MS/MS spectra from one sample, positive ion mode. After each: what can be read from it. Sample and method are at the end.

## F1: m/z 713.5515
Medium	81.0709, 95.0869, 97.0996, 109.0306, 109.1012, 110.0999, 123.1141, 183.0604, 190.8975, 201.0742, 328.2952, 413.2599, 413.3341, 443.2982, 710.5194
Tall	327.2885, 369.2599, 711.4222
Tentative composition C41H77O9+. This ion alone may not settle the call. Some main peaks are unassigned, so the spectrum may be mixed. tR 10.5 min.

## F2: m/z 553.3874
Short	109.0637, 145.0262 [C7H6NaO2+], 229.1537 [C14H22NaO+], 285.0156, 291.2304, 313.2216, 315.1823, 327.2103, 327.2391, 337.1984, 345.2025, 439.3270, 550.6146, 551.6334
Medium	314.1860, 551.3492, 553.3855 [C33H54NaO5+ precursor]
Tall	313.1789
[M+Na]+ of C33H54O5; a weak lead is vitamin e succinate, Cc1c(C)c2c(c(C)c1OC(=O)CCC(=O)O)CCC(C)(CCCC(C)CCCC(C)CCCC(C)C)O2 or something close to it. Confidence 0.57. tR 10.3 min.
Ranked candidates for C33H54O5 [M+Na]+: vitamin e succinate, Cc1c(C)c2c(c(C)c1OC(=O)CCC(=O)O)CCC(C)(CCCC(C)CCCC(C)CCCC(C)C)O2 0.57; not listed 0.43

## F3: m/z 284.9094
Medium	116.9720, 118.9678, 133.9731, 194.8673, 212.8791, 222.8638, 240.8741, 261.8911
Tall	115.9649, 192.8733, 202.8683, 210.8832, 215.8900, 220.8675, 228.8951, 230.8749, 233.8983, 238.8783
Likely inorganic or metal-containing ion. This scan alone may not settle the call. Confidence 0.78. tR 11.3 min.

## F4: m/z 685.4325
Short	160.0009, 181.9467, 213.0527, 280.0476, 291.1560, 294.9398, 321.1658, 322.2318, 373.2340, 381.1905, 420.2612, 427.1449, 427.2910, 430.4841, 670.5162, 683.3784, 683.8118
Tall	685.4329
Tentative composition C42H63NaO4P+. This ion alone may not settle the call. tR 11.5 min.

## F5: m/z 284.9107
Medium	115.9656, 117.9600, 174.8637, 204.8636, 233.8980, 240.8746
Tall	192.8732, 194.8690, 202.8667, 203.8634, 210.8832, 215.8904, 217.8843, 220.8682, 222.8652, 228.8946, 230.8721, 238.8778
Likely inorganic or metal-containing ion. This scan alone may not settle the call. Confidence 0.75. tR 10.8 min.

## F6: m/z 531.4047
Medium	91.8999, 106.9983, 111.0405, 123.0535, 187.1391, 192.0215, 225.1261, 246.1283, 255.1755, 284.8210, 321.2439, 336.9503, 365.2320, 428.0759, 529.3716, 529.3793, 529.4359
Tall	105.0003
Tentative composition C30H59O5S+. tR 10.3 min.

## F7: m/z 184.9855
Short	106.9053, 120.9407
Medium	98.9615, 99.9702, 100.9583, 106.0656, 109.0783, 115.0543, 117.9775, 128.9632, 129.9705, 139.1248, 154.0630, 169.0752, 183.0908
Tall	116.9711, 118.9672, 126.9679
Likely inorganic or metal-containing ion. Confidence 0.80. tR 11.3 min.

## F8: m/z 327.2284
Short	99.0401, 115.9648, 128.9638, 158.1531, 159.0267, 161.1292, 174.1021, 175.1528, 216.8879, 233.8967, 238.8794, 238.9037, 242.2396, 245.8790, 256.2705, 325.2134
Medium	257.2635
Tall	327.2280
Tentative composition C20H32NaO2+. This ion alone may not settle the call. tR 10.4 min.

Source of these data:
Source given for the study: environmental samples
Mass spectrometer: maXis
Preparation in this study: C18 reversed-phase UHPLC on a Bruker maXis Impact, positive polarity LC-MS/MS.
Material: bacterial isolate
Setting: cave
Study: Cave Bacteria Metabolic Profiling
Accession: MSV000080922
